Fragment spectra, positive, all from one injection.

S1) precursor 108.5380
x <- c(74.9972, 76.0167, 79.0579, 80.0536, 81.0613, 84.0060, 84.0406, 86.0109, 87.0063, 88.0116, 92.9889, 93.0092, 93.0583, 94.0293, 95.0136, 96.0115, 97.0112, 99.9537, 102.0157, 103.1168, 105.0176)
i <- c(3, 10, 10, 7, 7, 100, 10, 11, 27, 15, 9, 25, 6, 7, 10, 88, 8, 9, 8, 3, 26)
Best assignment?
No annotation. RT = 31 s

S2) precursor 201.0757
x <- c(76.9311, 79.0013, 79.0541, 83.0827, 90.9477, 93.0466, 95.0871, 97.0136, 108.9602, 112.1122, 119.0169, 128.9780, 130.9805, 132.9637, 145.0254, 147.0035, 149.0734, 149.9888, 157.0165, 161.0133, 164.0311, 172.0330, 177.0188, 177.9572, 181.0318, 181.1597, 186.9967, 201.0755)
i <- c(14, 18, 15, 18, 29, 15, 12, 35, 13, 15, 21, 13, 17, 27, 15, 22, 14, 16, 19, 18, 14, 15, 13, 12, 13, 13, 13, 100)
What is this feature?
Low-mass fragments fit 95.0871 C7H11+. RT = 32 s

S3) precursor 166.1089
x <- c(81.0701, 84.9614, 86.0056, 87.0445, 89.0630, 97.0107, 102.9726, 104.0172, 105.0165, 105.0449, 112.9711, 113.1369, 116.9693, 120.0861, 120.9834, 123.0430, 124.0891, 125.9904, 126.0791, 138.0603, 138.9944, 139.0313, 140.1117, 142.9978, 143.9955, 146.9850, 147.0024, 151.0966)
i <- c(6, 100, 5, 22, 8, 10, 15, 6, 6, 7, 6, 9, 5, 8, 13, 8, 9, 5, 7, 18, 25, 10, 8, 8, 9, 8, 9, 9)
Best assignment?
No annotation. RT = 36 s

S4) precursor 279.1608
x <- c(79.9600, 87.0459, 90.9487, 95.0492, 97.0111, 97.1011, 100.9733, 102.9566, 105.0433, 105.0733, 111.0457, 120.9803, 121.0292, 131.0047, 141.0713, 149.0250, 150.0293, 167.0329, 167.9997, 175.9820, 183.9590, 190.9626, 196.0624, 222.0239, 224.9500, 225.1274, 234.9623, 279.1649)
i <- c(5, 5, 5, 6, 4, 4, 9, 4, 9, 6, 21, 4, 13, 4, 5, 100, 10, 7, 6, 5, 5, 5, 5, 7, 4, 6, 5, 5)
assignment <- c(NA, NA, NA, "C6H7O+", NA, "C7H13+", NA, NA, NA, NA, "C6H7O2+", NA, "C7H5O2+", NA, "C11H9+", "C8H5O3+", NA, "C8H7O4+", NA, NA, NA, NA, NA, NA, NA, "C16H17O+ loss of 3 H2O", NA, NA)
Best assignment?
C16H23O4+; most likely C16H22O4 as [M+H]+. No structure assigned. (p = 0.90). RT = 45 s.
Chance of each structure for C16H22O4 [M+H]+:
  Octyl hydrogen phthalate, CCCCCCCCOC(=O)c1ccccc1C(=O)O 0.10
  Diisobutyl phthalate, CC(C)COC(=O)c1ccccc1C(=O)OCC(C)C 0.05
  Dibutyl phthalate, CCCCOC(=O)c1ccccc1C(=O)OCCCC 0.04
  other 0.81

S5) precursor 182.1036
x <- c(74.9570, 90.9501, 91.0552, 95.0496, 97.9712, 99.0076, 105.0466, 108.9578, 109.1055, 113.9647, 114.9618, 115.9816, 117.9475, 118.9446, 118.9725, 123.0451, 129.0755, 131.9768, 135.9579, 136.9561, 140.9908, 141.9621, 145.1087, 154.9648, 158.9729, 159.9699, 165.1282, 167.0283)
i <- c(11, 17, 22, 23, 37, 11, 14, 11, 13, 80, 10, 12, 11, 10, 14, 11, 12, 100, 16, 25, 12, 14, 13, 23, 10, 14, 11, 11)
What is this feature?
Unassigned. RT = 51 s

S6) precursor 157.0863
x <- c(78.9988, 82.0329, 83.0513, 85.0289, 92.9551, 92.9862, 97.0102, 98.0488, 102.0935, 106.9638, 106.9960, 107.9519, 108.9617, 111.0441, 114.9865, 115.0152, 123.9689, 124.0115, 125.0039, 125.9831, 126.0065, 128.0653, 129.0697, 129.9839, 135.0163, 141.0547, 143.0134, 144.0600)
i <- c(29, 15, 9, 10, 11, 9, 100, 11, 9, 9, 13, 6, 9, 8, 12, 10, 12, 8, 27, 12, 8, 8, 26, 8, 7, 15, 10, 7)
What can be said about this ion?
Ion formula probably C8H13O3+. Some main peaks are unassigned, so the spectrum may be mixed. RT = 69 s

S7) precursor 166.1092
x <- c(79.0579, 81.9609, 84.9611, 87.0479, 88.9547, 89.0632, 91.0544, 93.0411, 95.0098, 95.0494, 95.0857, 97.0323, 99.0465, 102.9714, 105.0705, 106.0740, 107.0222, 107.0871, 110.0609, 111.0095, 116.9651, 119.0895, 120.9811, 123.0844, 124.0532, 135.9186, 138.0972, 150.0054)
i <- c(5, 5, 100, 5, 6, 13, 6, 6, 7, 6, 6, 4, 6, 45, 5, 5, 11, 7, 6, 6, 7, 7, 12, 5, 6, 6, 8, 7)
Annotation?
Low-mass fragments fit 95.0857 C7H11+, 91.0544 C7H7+. RT = 71 s

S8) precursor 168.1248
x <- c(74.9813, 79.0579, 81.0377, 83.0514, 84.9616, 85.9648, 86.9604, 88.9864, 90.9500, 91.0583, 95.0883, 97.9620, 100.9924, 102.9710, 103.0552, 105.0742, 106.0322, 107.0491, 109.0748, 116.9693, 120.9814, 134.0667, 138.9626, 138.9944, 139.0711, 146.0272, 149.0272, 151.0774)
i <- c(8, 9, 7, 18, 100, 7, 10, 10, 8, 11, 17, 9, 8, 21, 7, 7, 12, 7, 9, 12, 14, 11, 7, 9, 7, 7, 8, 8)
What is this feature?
Ion formula C6H18NO4+; adduct and structure open. A better scan would help confirm this. Some main peaks are unassigned, so the spectrum may be mixed. RT = 77 s

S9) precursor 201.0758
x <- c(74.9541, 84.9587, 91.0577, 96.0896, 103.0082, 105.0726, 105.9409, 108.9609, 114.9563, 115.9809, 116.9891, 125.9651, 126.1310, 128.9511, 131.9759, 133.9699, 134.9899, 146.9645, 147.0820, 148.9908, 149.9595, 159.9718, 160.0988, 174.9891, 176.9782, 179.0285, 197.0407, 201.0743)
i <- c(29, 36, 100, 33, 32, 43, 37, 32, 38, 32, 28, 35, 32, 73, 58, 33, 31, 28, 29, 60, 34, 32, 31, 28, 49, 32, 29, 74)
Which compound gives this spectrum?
Unassigned. RT = 92 s

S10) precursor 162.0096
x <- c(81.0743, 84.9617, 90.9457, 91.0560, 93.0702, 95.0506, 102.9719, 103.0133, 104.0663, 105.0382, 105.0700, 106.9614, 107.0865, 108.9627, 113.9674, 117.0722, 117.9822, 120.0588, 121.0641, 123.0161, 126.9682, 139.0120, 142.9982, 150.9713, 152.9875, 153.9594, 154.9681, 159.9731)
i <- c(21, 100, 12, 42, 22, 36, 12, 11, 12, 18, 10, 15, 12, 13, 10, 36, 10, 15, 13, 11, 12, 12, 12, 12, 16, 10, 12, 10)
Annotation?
Low-mass fragments fit 95.0506 C6H7O+. RT = 98 s

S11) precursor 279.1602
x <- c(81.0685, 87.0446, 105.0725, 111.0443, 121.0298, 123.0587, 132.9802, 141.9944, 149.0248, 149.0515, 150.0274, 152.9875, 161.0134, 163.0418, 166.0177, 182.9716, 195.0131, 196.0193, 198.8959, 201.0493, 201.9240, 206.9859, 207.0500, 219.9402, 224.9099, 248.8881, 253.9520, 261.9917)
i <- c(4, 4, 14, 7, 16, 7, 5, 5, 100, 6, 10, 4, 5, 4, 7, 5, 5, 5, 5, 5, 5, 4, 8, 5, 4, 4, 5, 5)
assignment <- c("C6H9+", "C4H7O2+", NA, "C6H7O2+", "C7H5O2+", NA, NA, NA, "C8H5O3+", NA, NA, NA, NA, NA, NA, NA, NA, NA, NA, NA, NA, NA, NA, NA, NA, NA, NA, NA)
What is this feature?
C16H23O4+; most likely C16H22O4 as [M+H]+. No structure assigned. (p = 0.84). RT = 105 s.
Chance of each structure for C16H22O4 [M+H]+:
  Butyl isobutyl phthalate, CCCCOC(=O)c1ccccc1C(=O)OCC(C)C 0.05
  Dibutyl phthalate, CCCCOC(=O)c1ccccc1C(=O)OCCCC 0.04
  Octyl hydrogen phthalate, CCCCCCCCOC(=O)c1ccccc1C(=O)O 0.03
  other 0.88

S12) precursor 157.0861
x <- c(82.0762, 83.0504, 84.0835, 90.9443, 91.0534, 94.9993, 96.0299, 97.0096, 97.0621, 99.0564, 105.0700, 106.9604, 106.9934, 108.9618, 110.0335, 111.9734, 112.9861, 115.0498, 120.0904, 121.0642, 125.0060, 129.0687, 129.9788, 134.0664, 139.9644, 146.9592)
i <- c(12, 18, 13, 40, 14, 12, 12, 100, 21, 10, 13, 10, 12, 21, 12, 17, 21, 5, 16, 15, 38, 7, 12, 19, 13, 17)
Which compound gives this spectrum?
Mass differences fit 2 H2O to 121.0642. Low-mass fragments fit 99.0564 C4H7N2O+, 83.0504 C5H7O+. RT = 115 s

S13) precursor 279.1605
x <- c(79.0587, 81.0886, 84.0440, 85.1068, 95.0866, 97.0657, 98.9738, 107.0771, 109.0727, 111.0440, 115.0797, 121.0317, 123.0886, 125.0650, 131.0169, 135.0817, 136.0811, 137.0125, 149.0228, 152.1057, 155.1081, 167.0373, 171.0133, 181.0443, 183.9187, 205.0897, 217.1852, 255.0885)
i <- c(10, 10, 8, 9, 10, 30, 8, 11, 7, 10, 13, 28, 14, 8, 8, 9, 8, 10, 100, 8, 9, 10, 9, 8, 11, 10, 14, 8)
assignment <- c(NA, NA, NA, NA, "C7H11+", "C6H9O+", NA, NA, NA, "C6H7O2+", NA, NA, NA, NA, NA, "C9H11O+", NA, NA, "C8H5O3+", NA, "C9H15O2+", NA, NA, NA, NA, NA, NA, NA)
Best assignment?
C16H23O4+; most likely C16H22O4 as [M+H]+. No structure assigned. (p = 0.82). RT = 140 s.
Chance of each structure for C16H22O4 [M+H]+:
  Dibutyl terephthalate, CCCCOC(=O)c1ccc(C(=O)OCCCC)cc1 0.04
  Octyl hydrogen phthalate, CCCCCCCCOC(=O)c1ccccc1C(=O)O 0.03
  Diisobutyl phthalate, CC(C)COC(=O)c1ccccc1C(=O)OCC(C)C 0.03
  other 0.90

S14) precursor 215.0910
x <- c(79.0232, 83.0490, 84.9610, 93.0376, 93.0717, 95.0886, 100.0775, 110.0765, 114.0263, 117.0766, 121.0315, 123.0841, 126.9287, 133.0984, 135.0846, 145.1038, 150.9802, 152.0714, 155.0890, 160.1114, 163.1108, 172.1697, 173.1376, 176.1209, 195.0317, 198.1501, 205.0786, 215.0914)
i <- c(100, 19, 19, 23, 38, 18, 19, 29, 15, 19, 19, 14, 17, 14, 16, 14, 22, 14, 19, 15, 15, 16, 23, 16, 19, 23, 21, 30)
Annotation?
Mass differences fit C5H8O4 to 83.0490. RT = 145 s

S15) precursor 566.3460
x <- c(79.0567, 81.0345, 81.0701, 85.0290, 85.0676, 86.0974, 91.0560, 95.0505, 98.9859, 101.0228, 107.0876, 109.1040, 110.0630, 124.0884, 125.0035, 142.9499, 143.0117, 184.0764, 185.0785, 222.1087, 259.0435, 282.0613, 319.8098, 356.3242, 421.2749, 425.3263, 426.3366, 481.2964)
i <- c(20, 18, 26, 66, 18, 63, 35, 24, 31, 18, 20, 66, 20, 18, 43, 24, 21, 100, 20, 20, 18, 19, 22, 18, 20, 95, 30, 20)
assignment <- c(NA, "C5H5O+", "C6H9+", "C4H5O2+", NA, "C5H12N+", "C7H7+", "C6H7O+", "H4O4P+", "C4H5O3+", NA, NA, NA, NA, NA, NA, NA, "C12H10NO+", NA, NA, NA, NA, NA, NA, NA, "C25H45O5+", "C21H49NO5P+", NA)
Identity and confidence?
Ion formula C27H53NO9P+; adduct and structure open. Class: Glycerophospholipids. A better scan would help confirm this. (p = 0.95). RT = 176 s

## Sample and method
Organisms in the study include: Mus musculus, Trypanosoma cruzi
Instrument: maXis
Project: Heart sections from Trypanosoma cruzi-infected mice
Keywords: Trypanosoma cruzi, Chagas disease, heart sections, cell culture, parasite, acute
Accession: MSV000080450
